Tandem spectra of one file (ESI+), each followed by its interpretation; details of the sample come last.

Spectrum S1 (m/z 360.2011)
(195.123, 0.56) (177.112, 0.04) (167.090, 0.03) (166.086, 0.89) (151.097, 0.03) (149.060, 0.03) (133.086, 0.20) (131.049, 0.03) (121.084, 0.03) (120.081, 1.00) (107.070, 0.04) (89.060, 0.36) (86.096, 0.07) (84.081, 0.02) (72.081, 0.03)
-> Tentative formulas, best first: C17H30NO7+ 0.66. Assuming C17H30NO7+: assigned ions: 195.123 C8H19O5+, 177.112 C8H17O4+, 166.086 C9H12NO2+, 89.060 C4H9O2+. Retention 0.4 min.

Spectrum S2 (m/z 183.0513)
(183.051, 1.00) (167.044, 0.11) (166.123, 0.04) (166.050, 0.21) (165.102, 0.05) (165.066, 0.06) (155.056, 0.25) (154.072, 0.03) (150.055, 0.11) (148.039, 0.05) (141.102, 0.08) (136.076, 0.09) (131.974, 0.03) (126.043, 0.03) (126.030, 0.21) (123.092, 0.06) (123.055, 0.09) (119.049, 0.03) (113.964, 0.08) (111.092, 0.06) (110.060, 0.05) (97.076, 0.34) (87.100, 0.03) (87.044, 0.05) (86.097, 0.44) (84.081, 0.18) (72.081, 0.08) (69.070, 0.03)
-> Ion formula probably C6H7N4O3+. Retention 0.5 min.

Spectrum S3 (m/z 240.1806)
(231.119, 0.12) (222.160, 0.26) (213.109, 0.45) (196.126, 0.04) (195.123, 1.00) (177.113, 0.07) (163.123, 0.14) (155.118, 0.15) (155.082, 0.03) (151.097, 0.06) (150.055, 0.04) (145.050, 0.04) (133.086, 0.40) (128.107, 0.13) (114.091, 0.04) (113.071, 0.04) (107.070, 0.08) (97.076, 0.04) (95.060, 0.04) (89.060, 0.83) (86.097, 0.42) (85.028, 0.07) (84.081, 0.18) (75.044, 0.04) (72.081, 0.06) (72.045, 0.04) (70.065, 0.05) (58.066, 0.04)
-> Ion formula probably C10H26NO5+. (p = 0.82). Retention 0.5 min.
Fragment ions: 195.123 = C8H19O5+ (C2H7N lost) | 177.113 = C8H17O4+ (C2H9NO lost) | 151.097 = C6H15O4+ (C4H11NO lost) | 107.070 = C4H11O3+ | 89.060 = C4H9O2+ | 85.028 = C4H5O2+

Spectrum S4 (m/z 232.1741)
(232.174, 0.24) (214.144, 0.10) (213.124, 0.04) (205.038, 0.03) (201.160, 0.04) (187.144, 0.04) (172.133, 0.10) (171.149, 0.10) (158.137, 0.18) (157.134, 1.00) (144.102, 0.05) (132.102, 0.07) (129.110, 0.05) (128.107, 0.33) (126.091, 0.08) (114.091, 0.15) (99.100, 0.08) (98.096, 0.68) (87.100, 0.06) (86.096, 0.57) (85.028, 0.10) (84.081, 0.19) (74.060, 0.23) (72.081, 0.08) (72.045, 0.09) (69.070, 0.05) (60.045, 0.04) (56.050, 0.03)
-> Ion formula probably C11H23N2O3+. The selected precursor is its M+1 isotope peak. (p = 0.75). Retention 0.5 min.

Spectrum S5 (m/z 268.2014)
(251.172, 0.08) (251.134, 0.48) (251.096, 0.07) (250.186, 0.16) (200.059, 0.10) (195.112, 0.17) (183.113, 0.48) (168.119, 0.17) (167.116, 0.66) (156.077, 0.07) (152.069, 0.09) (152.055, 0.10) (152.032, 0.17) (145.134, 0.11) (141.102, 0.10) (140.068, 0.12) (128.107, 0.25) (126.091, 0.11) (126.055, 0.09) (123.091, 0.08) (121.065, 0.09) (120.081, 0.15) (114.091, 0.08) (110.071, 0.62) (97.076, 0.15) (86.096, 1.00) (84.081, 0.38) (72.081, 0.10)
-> Small ions: 145.134 C7H17N2O+, 141.102 C7H13N2O+, 128.107 C7H14NO+, 126.091 C7H12NO+, 126.055 C6H8NO2+, 123.091 C7H11N2+, 121.065 C8H9O+, 120.081 C8H10N+, 114.091 C6H12NO+, 110.071 C5H8N3+, 97.076 C5H9N2+, 86.096 C5H12N+, 84.081 C5H10N+, 72.081 C4H10N+. Retention 0.5 min.

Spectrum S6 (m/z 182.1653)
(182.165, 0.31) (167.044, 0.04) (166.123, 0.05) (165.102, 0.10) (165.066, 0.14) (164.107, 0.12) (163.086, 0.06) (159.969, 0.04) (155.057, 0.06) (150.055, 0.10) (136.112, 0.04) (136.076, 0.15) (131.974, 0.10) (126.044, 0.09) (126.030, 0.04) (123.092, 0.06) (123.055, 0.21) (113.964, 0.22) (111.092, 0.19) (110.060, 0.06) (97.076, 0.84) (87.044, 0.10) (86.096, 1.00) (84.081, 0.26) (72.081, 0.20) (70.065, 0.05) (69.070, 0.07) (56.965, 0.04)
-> C10H20N3+; most likely C10H19N3 as [M+H]+. No structure assigned. (p = 0.82). Retention 0.5 min.
Fragment ions: 182.165 = C10H20N3+ (precursor) | 136.112 = C9H14N+ (CH6N2 lost) | 123.092 = C7H11N2+ (C3H9N lost) | 111.092 = C6H11N2+ (C4H9N lost) | 97.076 = C5H9N2+ (C5H11N lost) | 86.096 = C5H12N+ (C5H8N2 lost) | 84.081 = C5H10N+ (C5H10N2 lost) | 72.081 = C4H10N+ | 70.065 = C4H8N+ | 69.070 = C5H9+

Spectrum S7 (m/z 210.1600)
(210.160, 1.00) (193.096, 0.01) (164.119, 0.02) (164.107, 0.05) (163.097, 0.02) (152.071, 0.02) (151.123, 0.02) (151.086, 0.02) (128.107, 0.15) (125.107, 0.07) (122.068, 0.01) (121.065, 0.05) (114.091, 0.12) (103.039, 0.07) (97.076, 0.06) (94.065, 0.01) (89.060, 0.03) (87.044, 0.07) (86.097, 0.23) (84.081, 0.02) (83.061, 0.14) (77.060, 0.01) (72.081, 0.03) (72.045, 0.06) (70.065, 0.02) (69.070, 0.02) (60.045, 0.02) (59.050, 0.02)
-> C11H20N3O+; most likely C11H19N3O as [M+H]+. No structure assigned. (p = 0.81). Retention 0.5 min.
Fragment ions: 210.160 = C11H20N3O+ (precursor) | 164.119 = C9H14N3+ (C2H6O lost) | 164.107 = C10H14NO+ (CH6N2 lost) | 151.123 = C9H15N2+ (C2H5NO lost) | 151.086 = C8H11N2O+ (C3H9N lost) | 128.107 = C7H14NO+ (C4H6N2 lost) | 125.107 = C7H13N2+ (C4H7NO lost) | 121.065 = C8H9O+ (C3H11N3 lost) | 114.091 = C6H12NO+ (C5H8N2 lost) | 97.076 = C5H9N2+ | 94.065 = C6H8N+ | 86.097 = C5H12N+ | 84.081 = C5H10N+ | 83.061 = C4H7N2+ | 72.081 = C4H10N+ | 72.045 = C3H6NO+ | 70.065 = C4H8N+ | 69.070 = C5H9+ | 60.045 = C2H6NO+ | 59.050 = C3H7O+

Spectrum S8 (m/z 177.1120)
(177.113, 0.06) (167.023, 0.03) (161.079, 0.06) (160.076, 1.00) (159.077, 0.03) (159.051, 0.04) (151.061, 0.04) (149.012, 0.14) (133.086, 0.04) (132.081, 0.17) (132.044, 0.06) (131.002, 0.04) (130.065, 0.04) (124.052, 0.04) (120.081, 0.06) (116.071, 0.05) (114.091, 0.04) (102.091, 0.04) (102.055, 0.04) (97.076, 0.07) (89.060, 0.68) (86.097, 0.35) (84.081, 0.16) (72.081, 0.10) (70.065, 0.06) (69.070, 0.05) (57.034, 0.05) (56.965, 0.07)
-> The ion at 89.060 would be the monomer if this is a proton-bound dimer. Small ions: 132.081 C9H10N+, 120.081 C8H10N+, 116.071 C5H10NO2+, 97.076 C5H9N2+, 89.060 C4H9O2+, 86.097 C5H12N+, 84.081 C5H10N+, 72.081 C4H10N+, 70.065 C4H8N+. Retention 0.5 min.

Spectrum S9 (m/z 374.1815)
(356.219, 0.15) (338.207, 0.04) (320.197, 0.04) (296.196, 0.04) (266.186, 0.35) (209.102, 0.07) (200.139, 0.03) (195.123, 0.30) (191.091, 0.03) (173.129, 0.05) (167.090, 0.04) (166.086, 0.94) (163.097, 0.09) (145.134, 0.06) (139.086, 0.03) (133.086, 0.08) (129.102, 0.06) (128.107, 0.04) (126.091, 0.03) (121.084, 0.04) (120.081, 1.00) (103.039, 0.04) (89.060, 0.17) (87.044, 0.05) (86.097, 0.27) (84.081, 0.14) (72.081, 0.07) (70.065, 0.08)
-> Small ions: 173.129 C8H17N2O2+, 145.134 C7H17N2O+, 129.102 C6H13N2O+, 120.081 C8H10N+, 89.060 C4H9O2+, 86.097 C5H12N+, 84.081 C5H10N+, 72.081 C4H10N+, 70.065 C4H8N+. Retention 0.5 min.

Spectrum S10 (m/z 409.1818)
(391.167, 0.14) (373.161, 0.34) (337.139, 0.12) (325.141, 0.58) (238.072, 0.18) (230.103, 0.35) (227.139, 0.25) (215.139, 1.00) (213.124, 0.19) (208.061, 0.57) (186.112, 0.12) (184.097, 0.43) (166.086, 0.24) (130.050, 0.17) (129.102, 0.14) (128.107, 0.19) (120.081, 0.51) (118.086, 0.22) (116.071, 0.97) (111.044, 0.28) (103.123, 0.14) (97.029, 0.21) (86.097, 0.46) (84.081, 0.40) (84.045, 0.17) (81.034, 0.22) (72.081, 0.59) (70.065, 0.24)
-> Ion formula probably C16H29N2O10+. (p = 0.59). Retention 0.5 min.
Fragment ions: 373.161 = C16H25N2O8+ (2 H2O lost) | 337.139 = C16H21N2O6+ (H8O4 lost) | 325.141 = C15H21N2O6+ (CH8O4 lost) | 230.103 = C10H16NO5+ | 227.139 = C11H19N2O3+ | 215.139 = C10H19N2O3+ | 213.124 = C10H17N2O3+ | 208.061 = C10H10NO4+ | 186.112 = C9H16NO3+ | 184.097 = C9H14NO3+ | 166.086 = C9H12NO2+ | 130.050 = C5H8NO3+ | 129.102 = C6H13N2O+ | 128.107 = C7H14NO+ | 120.081 = C8H10N+ | 118.086 = C5H12NO2+ | 116.071 = C5H10NO2+ | 111.044 = C6H7O2+ | 103.123 = C5H15N2+ | 97.029 = C5H5O2+ | 86.097 = C5H12N+ | 84.081 = C5H10N+ | 84.045 = C4H6NO+ | 81.034 = C5H5O+ | 72.081 = C4H10N+ | 70.065 = C4H8N+
Possible structures for C16H28N2O10 [M+H]+ (probability): N-(1-deoxyfructos-1-yl)-isoleucyl-aspartate, CCC(C)C(NCC1(O)OCC(O)C(O)C1O)C(=O)NC(CC(=O)O)C(=O)O, p=0.14 | N-(1-deoxyfructos-1-yl)-valyl-glutamate, CC(C)C(NCC1(O)OCC(O)C(O)C1O)C(=O)NC(CCC(=O)O)C(=O)O, p=0.09 | not listed, p=0.77

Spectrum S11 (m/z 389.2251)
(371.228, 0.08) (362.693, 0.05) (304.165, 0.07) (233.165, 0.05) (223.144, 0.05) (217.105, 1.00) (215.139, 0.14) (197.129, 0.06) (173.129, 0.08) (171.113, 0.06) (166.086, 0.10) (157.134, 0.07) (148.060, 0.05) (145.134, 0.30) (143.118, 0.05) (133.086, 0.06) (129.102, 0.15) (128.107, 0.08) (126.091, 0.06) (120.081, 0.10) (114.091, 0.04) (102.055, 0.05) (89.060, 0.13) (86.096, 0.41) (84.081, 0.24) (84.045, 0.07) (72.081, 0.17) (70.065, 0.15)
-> Small ions: 173.129 C8H17N2O2+, 157.134 C8H17N2O+, 145.134 C7H17N2O+, 143.118 C7H15N2O+, 129.102 C6H13N2O+, 128.107 C7H14NO+, 126.091 C7H12NO+, 120.081 C8H10N+, 102.055 C4H8NO2+, 89.060 C4H9O2+, 86.096 C5H12N+, 84.081 C5H10N+, 84.045 C4H6NO+, 72.081 C4H10N+, 70.065 C4H8N+. Tentative formulas, best first: C22H33N2O2S+ 0.19. Retention 0.5 min.

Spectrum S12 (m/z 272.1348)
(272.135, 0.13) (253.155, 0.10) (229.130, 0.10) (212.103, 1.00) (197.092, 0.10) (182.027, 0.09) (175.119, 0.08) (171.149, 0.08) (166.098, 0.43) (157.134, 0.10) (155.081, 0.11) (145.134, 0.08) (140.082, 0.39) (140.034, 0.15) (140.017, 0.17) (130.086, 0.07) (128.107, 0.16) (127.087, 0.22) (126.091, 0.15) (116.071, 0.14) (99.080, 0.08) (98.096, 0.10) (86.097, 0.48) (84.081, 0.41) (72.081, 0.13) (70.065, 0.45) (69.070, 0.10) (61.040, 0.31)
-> C10H18N5O4+; most likely C10H17N5O4 as [M+H]+. No structure assigned. (p = 0.80). Retention 0.5 min.
Fragment ions: 272.135 = C10H18N5O4+ (precursor) | 229.130 = C9H17N4O3+ (HNCO lost) | 212.103 = C9H14N3O3+ (CH4N2O lost) | 197.092 = C9H13N2O3+ (CH5N3O lost) | 175.119 = C6H15N4O2+ (C4H3NO2 lost) | 166.098 = C8H12N3O+ | 157.134 = C8H17N2O+ | 155.081 = C7H11N2O2+ | 145.134 = C7H17N2O+ | 140.082 = C6H10N3O+ | 140.034 = C6H6NO3+ | 130.086 = C6H12NO2+ | 128.107 = C7H14NO+ | 127.087 = C6H11N2O+ | 126.091 = C7H12NO+ | 116.071 = C5H10NO2+ | 99.080 = C6H11O+ | 98.096 = C6H12N+ | 86.097 = C5H12N+ | 84.081 = C5H10N+ | 72.081 = C4H10N+ | 70.065 = C4H8N+ | 69.070 = C5H9+

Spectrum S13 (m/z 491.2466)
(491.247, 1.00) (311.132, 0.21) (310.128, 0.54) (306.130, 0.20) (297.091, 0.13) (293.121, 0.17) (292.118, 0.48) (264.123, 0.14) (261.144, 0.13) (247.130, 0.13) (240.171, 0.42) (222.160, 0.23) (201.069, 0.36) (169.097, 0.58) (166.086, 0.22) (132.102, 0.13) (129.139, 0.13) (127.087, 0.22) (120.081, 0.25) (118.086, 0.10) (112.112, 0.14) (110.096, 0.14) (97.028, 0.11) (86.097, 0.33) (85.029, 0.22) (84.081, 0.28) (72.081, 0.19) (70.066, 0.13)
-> Small ions: 169.097 C8H13N2O2+, 132.102 C6H14NO2+, 129.139 C7H17N2+, 127.087 C6H11N2O+, 120.081 C8H10N+, 118.086 C5H12NO2+, 112.112 C7H14N+, 110.096 C7H12N+, 97.028 C5H5O2+, 86.097 C5H12N+, 85.029 C4H5O2+, 84.081 C5H10N+, 72.081 C4H10N+, 70.066 C4H8N+. Retention 0.5 min.

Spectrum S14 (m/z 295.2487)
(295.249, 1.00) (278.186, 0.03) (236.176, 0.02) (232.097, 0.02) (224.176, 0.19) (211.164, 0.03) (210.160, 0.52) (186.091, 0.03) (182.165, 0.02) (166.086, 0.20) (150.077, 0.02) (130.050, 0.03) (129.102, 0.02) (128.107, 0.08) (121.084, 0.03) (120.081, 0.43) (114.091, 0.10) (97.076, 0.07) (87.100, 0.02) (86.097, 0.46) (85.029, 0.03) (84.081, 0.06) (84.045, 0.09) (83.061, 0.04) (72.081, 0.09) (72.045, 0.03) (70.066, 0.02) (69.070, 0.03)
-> Small ions: 128.107 C7H14NO+, 120.081 C8H10N+, 114.091 C6H12NO+, 97.076 C5H9N2+, 86.097 C5H12N+, 85.029 C4H5O2+, 84.081 C5H10N+, 84.045 C4H6NO+, 83.061 C4H7N2+, 72.081 C4H10N+, 72.045 C3H6NO+, 69.070 C5H9+. Tentative formulas, best first: C16H31N4O+ 0.30. Retention 0.5 min.

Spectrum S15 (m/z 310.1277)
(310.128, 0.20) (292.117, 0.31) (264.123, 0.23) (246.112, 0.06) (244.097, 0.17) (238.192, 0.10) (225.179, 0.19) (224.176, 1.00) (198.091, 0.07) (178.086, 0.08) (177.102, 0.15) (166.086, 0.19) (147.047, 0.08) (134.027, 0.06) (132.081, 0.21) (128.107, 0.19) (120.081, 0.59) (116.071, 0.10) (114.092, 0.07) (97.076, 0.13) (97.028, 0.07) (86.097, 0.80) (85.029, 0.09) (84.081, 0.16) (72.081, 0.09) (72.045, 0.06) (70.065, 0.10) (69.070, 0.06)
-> C15H20NO6+; most likely C15H19NO6 as [M+H]+. No structure assigned. A better scan would help confirm this. (p = 0.77). Retention 0.5 min.
Fragment ions: 310.128 = C15H20NO6+ (precursor) | 292.117 = C15H18NO5+ (H2O lost) | 264.123 = C14H18NO4+ (CH2O2 lost) | 246.112 = C14H16NO3+ (CH2O2 + H2O lost) | 244.097 = C14H14NO3+ (CH6O3 lost) | 198.091 = C13H12NO+ | 178.086 = C10H12NO2+ | 166.086 = C9H12NO2+ | 132.081 = C9H10N+ | 128.107 = C7H14NO+ | 120.081 = C8H10N+ | 116.071 = C5H10NO2+ | 114.092 = C6H12NO+ | 97.028 = C5H5O2+ | 86.097 = C5H12N+ | 85.029 = C4H5O2+ | 84.081 = C5H10N+ | 72.081 = C4H10N+ | 72.045 = C3H6NO+ | 70.065 = C4H8N+ | 69.070 = C5H9+

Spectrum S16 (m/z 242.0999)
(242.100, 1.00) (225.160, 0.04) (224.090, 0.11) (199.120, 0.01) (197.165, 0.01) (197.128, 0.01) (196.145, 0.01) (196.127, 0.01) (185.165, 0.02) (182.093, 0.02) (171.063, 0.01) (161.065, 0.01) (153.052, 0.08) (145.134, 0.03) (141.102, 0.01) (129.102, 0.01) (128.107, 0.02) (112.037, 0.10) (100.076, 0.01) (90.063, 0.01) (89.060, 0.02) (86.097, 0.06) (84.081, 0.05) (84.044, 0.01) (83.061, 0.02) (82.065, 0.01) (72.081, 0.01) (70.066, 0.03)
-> Likely pantothenic acid, CC(C)(CO)C(O)C(=O)NCCC(=O)O (C9H17NO5, [M+Na]+). Likely class: Organooxygen compounds. (p = 0.72). Retention 0.5 min.
Fragment ions: 242.100 = C9H17NNaO5+ (precursor) | 224.090 = C9H15NNaO4+ (H2O lost) | 171.063 = C6H12NaO4+ (C3H5NO lost) | 153.052 = C6H10NaO3+ (C3H7NO2 lost) | 128.107 = C7H14NO+ | 112.037 = C3H7NNaO2+ | 100.076 = C5H10NO+ | 89.060 = C4H9O2+ | 86.097 = C5H12N+ | 84.081 = C5H10N+ | 84.044 = C4H6NO+ | 82.065 = C5H8N+ | 72.081 = C4H10N+ | 70.066 = C4H8N+
Possible structures for C9H17NO5 [M+Na]+ (probability): pantothenic acid, CC(C)(CO)C(O)C(=O)NCCC(=O)O, p=0.72 | 3-[(2,4-dihydroxy-4-methylpentanoyl)amino]propanoic acid, CC(C)(O)CC(O)C(=O)NCCC(=O)O, p=0.06 | CC(C)(CO)C(O)C(=O)OCCC(N)=O, p=0.05 | not listed, p=0.17

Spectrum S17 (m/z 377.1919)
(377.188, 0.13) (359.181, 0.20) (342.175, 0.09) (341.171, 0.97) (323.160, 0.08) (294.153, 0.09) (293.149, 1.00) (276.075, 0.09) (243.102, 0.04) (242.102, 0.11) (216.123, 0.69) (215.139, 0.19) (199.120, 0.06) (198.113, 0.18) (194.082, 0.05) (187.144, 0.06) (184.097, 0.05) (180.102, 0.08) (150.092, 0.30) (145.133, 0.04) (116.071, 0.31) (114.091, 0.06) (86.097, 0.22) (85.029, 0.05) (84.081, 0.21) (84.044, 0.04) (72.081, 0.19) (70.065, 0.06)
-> C16H29N2O8+; most likely C16H28N2O8 as [M+H]+. No structure assigned. Likely class: Carboxylic acids and derivatives. (p = 0.89). Retention 0.6 min.
Fragment ions: 377.188 = C16H29N2O8+ (precursor) | 359.181 = C16H27N2O7+ (H2O lost) | 341.171 = C16H25N2O6+ (2 H2O lost) | 323.160 = C16H23N2O5+ (3 H2O lost) | 293.149 = C15H21N2O4+ (CH8O4 lost) | 242.102 = C11H16NO5+ | 216.123 = C10H18NO4+ | 215.139 = C10H19N2O3+ | 198.113 = C10H16NO3+ | 194.082 = C10H12NO3+ | 187.144 = C9H19N2O2+ | 184.097 = C9H14NO3+ | 180.102 = C10H14NO2+ | 150.092 = C9H12NO+ | 145.133 = C7H17N2O+ | 116.071 = C5H10NO2+ | 114.091 = C6H12NO+ | 86.097 = C5H12N+ | 85.029 = C4H5O2+ | 84.081 = C5H10N+ | 84.044 = C4H6NO+ | 72.081 = C4H10N+ | 70.065 = C4H8N+
Possible structures for C16H28N2O8 [M+H]+ (probability): CC(C)C(NCC(=O)C(O)C(O)C(O)CO)C(=O)N1CCCC1C(=O)O (in silico), p=0.09 | CC(C)C(NCC1(O)OC(CO)C(O)C1O)C(=O)N1CCCC1C(=O)O (in silico), p=0.05 | not listed, p=0.86

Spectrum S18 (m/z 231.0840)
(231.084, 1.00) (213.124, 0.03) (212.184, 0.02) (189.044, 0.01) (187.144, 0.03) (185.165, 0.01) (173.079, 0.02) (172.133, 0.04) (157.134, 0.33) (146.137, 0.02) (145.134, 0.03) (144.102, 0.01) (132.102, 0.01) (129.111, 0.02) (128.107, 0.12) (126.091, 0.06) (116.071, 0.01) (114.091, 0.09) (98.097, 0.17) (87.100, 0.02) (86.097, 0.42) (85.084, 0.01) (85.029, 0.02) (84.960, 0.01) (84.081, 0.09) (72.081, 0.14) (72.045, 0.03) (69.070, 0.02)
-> Small ions: 126.091 C7H12NO+, 84.081 C5H10N+, 72.081 C4H10N+, 72.045 C3H6NO+. Retention 0.6 min.

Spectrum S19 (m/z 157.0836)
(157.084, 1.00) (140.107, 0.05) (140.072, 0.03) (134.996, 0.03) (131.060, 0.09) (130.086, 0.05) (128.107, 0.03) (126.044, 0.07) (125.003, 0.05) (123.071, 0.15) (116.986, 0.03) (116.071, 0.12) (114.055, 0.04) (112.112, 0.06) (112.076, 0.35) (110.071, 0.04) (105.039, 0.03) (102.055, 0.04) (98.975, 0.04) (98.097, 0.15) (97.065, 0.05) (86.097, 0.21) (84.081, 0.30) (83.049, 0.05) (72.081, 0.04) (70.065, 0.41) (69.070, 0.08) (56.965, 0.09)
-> Small ions: 116.071 C5H10NO2+, 114.055 C5H8NO2+, 112.076 C6H10NO+, 110.071 C5H8N3+, 102.055 C4H8NO2+, 84.081 C5H10N+, 83.049 C5H7O+. Retention 0.6 min.

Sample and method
Sample origin: Homo sapiens
Instrument: Q Exactive
Study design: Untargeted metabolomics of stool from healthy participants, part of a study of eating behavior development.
Extract: ethanol-water (9:1)
Method: C18 RP-UHPLC, Q Exactive, positive mode
Material: stool
Clinical group: healthy
Study: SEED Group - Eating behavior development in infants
